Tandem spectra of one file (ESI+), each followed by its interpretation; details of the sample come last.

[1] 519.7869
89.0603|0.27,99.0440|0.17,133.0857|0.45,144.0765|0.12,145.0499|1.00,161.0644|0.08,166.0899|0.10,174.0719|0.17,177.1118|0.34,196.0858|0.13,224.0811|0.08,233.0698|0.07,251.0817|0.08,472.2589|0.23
Fragments with one fitting formula: 89.0603 C4H9O2+. Possible markers: 89.0603 (polyethylene glycol unit). Observed at 242 s.

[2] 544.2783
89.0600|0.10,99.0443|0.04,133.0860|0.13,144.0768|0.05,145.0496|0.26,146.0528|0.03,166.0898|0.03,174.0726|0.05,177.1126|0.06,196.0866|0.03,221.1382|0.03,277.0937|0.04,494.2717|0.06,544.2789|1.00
Fragments with one fitting formula: 89.0600 C4H9O2+. Possible markers: 89.0600 (polyethylene glycol unit). Observed at 245 s.

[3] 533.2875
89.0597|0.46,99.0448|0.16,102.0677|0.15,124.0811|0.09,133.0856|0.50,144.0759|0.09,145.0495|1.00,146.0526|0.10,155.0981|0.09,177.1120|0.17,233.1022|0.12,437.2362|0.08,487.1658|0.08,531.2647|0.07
Fragments with one fitting formula: 144.0759 C5H10N3O2+, 99.0448 C5H7O2+, 89.0597 C4H9O2+. Possible markers: 89.0597 (polyethylene glycol unit). Observed at 246 s.

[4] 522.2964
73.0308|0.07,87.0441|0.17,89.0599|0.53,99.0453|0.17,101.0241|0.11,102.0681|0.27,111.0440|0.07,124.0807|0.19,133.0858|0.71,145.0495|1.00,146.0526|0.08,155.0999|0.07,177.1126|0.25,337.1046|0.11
Fragments with one fitting formula: 101.0241 C4H5O3+, 89.0599 C4H9O2+, 87.0441 C4H7O2+. Possible markers: 89.0599 (polyethylene glycol unit). Observed at 246 s.

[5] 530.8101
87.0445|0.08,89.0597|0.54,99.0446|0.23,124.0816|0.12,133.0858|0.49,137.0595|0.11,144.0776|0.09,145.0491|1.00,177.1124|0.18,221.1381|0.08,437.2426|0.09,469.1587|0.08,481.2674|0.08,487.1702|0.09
Fragments with one fitting formula: 99.0446 C5H7O2+, 89.0597 C4H9O2+, 87.0445 C4H7O2+. Possible markers: 89.0597 (polyethylene glycol unit). Observed at 247 s.

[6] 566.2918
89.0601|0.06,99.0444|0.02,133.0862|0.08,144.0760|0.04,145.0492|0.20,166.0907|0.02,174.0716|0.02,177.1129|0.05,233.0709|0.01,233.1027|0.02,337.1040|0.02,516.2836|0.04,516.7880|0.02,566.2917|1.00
Fragments with one fitting formula: 144.0760 C5H10N3O2+, 133.0862 C6H13O3+, 99.0444 C5H7O2+, 89.0601 C4H9O2+. Possible markers: 133.0862 (polyethylene glycol unit), 89.0601 (polyethylene glycol unit). Observed at 247 s.

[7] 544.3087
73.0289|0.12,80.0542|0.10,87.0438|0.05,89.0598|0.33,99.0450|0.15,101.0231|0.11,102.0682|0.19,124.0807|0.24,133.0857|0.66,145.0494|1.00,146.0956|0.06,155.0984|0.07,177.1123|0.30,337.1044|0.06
Fragments with one fitting formula: 146.0956 C10H12N+, 101.0231 C4H5O3+, 99.0450 C5H7O2+, 89.0598 C4H9O2+, 87.0438 C4H7O2+, 73.0289 C3H5O2+. Possible markers: 89.0598 (polyethylene glycol unit). Observed at 248 s.

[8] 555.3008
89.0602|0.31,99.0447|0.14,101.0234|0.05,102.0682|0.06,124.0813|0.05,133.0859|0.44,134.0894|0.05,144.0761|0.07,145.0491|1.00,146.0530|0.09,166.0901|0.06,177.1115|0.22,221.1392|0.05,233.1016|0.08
Tentative composition C25H47O13+. Estimated probability 0.76. Observed at 248 s.
Possible structures for C25H46O13 [M+H]+ (probability): 0.11 CC1CC(OC2OC(CO)C(O)C(O)C2O)CC(C)(C)C1CCC(CO)OC1OC(CO)C(O)C(O)C1O | 0.89 none of these
Peak formulas, by exact mass: 89.0602 C4H9O2+ | 99.0447 C5H7O2+ | 101.0234 C4H5O3+ | 133.0859 C6H13O3+ | 145.0491 C6H9O4+ | 177.1115 C8H17O4+ | 221.1392 C10H21O5+ | 233.1016 C10H17O6+

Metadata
Organism: Homo sapiens
Mass spectrometer: maXis
Sample metadata: method: C18 RP-UHPLC, positive mode, Bruker maXis; clinical group: preterm infant; material: infant stool
Dataset: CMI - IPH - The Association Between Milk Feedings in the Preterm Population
Keywords: human, preterm infant, breastmilk, fecal, IPH
